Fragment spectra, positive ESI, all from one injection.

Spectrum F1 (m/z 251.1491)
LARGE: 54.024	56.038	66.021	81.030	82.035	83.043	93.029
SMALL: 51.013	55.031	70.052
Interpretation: Not annotated. Observed at 0.5 min.

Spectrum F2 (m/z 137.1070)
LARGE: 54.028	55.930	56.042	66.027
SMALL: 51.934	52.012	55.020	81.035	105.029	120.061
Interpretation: Ion formula probably C8H13N2+. A better scan would help confirm this. Some main peaks are unassigned, so the spectrum may be mixed. Observed at 0.5 min.

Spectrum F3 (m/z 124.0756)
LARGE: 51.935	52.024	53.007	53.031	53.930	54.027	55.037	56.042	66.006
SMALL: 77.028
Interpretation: The ion is C7H10NO+. A better scan would help confirm this. Some main peaks are unassigned, so the spectrum may be mixed. Observed at 0.5 min.

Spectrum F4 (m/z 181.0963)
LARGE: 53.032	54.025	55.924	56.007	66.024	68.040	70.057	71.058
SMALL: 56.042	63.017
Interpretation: Ion formula probably C9H13N2O2+. A better scan would help confirm this. Some main peaks are unassigned, so the spectrum may be mixed. Observed at 0.5 min.

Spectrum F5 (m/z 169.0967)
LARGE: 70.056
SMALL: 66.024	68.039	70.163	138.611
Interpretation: Ion formula probably C8H13N2O2+. A better scan would help confirm this. Some main peaks are unassigned, so the spectrum may be mixed. Observed at 0.6 min.

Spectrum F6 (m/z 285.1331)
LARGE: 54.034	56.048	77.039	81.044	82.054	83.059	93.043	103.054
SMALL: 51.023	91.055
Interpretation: Losses from the precursor: C8H13NO5 to 82.054. Small ions: 103.054 C8H7+, 77.039 C6H5+, 56.048 C3H6N+, 54.034 C3H4N+. Tentative formulas, best first: C15H17N4O2+, score 0.34. Observed at 0.7 min.

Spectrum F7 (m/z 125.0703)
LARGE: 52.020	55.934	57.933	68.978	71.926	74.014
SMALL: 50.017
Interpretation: Ion formula probably C6H9N2O+. A better scan would help confirm this. Some main peaks are unassigned, so the spectrum may be mixed. Observed at 0.7 min.

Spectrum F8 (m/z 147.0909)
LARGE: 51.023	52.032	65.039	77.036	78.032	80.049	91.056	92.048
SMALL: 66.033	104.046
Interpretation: Ion C9H11N2+, likely [M+H]+ of C9H10N2; structure open. Estimated probability 0.76. Observed at 0.7 min.
Chance of each structure for C9H10N2 [M+H]+: 48% Dimethylbenzimidazole, Cc1cc2nc[nH]c2cc1C; 6% 1,3-Dimethylpyrrolo[1,2-a]pyrazine, Cc1cn2cccc2c(C)n1; 5% 3,4-Dimethylpyrrolo[1,2-a]pyrazine, Cc1ncc2cccn2c1C; 41% none of these
Peak formulas, by exact mass: 51.023 C4H3+; 65.039 C5H5+; 66.033 C4H4N+; 80.049 C5H6N+; 91.056 C7H7+; 92.048 C6H6N+

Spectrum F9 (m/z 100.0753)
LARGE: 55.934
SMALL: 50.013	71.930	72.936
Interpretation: Ion formula probably C5H10NO+. Some main peaks are unassigned, so the spectrum may be mixed. Observed at 0.7 min.

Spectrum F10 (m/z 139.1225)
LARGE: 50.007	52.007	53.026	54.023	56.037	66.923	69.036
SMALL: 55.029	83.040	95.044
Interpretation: Ion formula probably C8H15N2+. Some main peaks are unassigned, so the spectrum may be mixed. Observed at 0.8 min.

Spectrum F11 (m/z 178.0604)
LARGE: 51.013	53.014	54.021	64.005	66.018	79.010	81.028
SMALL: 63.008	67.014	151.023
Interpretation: Ion formula probably C8H8N3O2+. A better scan would help confirm this. Some main peaks are unassigned, so the spectrum may be mixed. Observed at 0.8 min.

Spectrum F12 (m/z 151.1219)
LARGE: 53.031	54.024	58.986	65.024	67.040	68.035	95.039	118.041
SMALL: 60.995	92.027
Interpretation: Ion formula probably C9H15N2+. A better scan would help confirm this. Some main peaks are unassigned, so the spectrum may be mixed. Observed at 0.8 min.

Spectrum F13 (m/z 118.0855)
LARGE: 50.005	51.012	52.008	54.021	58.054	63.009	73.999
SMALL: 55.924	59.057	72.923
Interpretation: Ion formula probably C5H12NO2+. A better scan would help confirm this. Some main peaks are unassigned, so the spectrum may be mixed. Observed at 0.8 min.

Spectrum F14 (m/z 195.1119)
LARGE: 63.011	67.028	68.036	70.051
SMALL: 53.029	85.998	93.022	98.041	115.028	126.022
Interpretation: Ion C10H15N2O2+, likely [M+H]+ of C10H14N2O2; structure open. A better scan would help confirm this. Estimated probability 0.75. Observed at 0.9 min.
Peak formulas, by exact mass: 67.028 C3H3N2+

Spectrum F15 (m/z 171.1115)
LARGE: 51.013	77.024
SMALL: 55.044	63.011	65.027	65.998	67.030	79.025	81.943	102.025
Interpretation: Ion formula probably C8H15N2O2+. A better scan would help confirm this. Some main peaks are unassigned, so the spectrum may be mixed. Observed at 0.9 min.

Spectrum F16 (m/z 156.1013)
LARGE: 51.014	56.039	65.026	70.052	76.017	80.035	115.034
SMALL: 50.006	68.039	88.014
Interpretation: Ion formula probably C8H14NO2+. Some main peaks are unassigned, so the spectrum may be mixed. Observed at 0.9 min.

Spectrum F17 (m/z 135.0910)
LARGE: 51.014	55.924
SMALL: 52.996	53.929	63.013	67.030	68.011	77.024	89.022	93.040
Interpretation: Ion formula probably C8H11N2+. A better scan would help confirm this. Some main peaks are unassigned, so the spectrum may be mixed. Observed at 0.9 min.

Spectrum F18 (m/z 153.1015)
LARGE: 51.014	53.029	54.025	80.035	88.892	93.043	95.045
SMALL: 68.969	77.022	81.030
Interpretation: Ion formula probably C8H13N2O+. This ion alone may not settle the call. Some main peaks are unassigned, so the spectrum may be mixed. Observed at 0.9 min.

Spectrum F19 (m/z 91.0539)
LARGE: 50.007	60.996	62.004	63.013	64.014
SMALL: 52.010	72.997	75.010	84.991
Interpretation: The ion is C7H7+. A better scan would help confirm this. Some main peaks are unassigned, so the spectrum may be mixed. Observed at 0.9 min.

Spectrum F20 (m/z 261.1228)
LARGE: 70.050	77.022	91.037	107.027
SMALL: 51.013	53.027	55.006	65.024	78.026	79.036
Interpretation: The ion is C14H17N2O3+. A better scan would help confirm this. Observed at 0.9 min.

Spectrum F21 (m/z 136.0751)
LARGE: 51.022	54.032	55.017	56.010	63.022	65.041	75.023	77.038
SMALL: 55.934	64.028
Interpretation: The ion is C8H10NO+. A better scan would help confirm this. Estimated probability 0.91. Observed at 0.9 min.
Peak formulas, by exact mass: 51.022 C4H3+; 54.032 C3H4N+; 55.017 C3H3O+; 63.022 C5H3+; 77.038 C6H5+

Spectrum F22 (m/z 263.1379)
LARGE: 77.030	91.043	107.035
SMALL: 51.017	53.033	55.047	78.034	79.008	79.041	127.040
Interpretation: The ion is C14H19N2O3+. A better scan would help confirm this. Some main peaks are unassigned, so the spectrum may be mixed. Observed at 1.0 min.

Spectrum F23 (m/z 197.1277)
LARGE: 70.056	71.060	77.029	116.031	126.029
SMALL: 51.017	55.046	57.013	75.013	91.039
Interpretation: Ion formula probably C10H17N2O2+. A better scan would help confirm this. Some main peaks are unassigned, so the spectrum may be mixed. Observed at 1.0 min.

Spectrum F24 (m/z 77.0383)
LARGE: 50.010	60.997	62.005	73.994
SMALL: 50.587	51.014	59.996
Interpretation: The ion is C6H5+. This ion alone may not settle the call. Some main peaks are unassigned, so the spectrum may be mixed. Observed at 1.0 min.

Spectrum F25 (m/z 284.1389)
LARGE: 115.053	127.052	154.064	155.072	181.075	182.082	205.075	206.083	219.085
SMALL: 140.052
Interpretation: Ion C16H18N3O2+, likely [M+H]+ of C16H17N3O2; structure open. Likely class: Harmala alkaloids. Estimated probability 0.76. Observed at 1.0 min.
Peak formulas, by exact mass: 115.053 C9H7+; 127.052 C10H7+; 154.064 C11H8N+; 181.075 C12H9N2+; 205.075 C14H9N2+

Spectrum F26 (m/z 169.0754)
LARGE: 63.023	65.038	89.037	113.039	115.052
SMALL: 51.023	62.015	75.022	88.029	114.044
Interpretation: Tentatively Norharman, c1ccc2c(c1)[nH]c1cnccc12 (C11H8N2, [M+H]+). Estimated probability 0.53. Observed at 1.0 min.
Chance of each structure for C11H8N2 [M+H]+: 53% Norharman, c1ccc2c(c1)[nH]c1cnccc12; 4% C1=Cc2c[nH]c3cccc(c23)C=N1; 43% none of these
Peak formulas, by exact mass: 51.023 C4H3+; 63.023 C5H3+; 65.038 C5H5+; 89.037 C7H5+; 113.039 C9H5+

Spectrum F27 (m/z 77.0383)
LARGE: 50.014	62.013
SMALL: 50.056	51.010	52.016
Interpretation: Ion formula probably C6H5+. Estimated probability 0.51. Observed at 1.0 min.

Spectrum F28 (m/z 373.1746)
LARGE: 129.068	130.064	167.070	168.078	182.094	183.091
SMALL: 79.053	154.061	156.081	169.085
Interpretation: Ion formula probably C20H25N2O5+. Estimated probability 0.63. Observed at 1.1 min.
Peak formulas, by exact mass: 79.053 C6H7+; 129.068 C10H9+; 130.064 C9H8N+; 156.081 C11H10N+; 167.070 C9H11O3+; 169.085 C9H13O3+; 183.091 C12H11N2+

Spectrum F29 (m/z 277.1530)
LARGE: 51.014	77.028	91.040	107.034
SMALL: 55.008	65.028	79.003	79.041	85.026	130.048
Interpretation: The ion is C15H21N2O3+. A better scan would help confirm this. Some main peaks are unassigned, so the spectrum may be mixed. Observed at 1.1 min.

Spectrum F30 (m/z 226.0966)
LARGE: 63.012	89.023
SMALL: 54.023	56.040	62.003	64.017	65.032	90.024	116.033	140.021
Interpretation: Small ions: 89.023 C3H5O3+. Observed at 1.1 min.

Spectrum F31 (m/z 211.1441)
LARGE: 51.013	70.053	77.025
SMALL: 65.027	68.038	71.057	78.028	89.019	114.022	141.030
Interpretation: Ion formula probably C11H19N2O2+. A better scan would help confirm this. Estimated probability 0.76. Observed at 1.1 min.

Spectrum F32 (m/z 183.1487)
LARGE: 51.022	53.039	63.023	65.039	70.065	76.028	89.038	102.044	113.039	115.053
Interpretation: Ion formula probably C10H19N2O+. A better scan would help confirm this. Some main peaks are unassigned, so the spectrum may be mixed. Observed at 1.2 min.

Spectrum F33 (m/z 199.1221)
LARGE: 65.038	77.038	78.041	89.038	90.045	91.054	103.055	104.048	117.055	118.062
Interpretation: Ion C13H15N2+, likely [M+H]+ of C13H14N2; structure open. Estimated probability 0.80. Observed at 1.2 min.
Peak formulas, by exact mass: 65.038 C5H5+; 77.038 C6H5+; 89.038 C7H5+; 91.054 C7H7+; 103.055 C8H7+; 104.048 C7H6N+

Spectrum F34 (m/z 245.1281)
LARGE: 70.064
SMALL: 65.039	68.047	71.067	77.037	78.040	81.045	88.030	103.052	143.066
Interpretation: [M+H]+ of C14H16N2O2; a weak lead is cyclo(L-Phe-D-Pro), O=C1NC(Cc2ccccc2)C(=O)N2CCCC12 or something close to it. Estimated probability 0.69. Observed at 1.2 min.
Chance of each structure for C14H16N2O2 [M+H]+: 69% cyclo(L-Phe-D-Pro), O=C1NC(Cc2ccccc2)C(=O)N2CCCC12; 31% none of these
Peak formulas, by exact mass: 65.039 C5H5+; 70.064 C4H8N+; 77.037 C6H5+; 81.045 C4H5N2+

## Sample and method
Organism or sample type: Antarctic bacteria
MS platform: Agilent QTOF
Study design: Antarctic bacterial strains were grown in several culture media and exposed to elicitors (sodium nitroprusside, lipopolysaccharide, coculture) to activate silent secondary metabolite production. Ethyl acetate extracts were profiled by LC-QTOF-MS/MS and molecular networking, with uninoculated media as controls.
This injection: medium: YES; treatment: lipopolysaccharide (LPS)
Data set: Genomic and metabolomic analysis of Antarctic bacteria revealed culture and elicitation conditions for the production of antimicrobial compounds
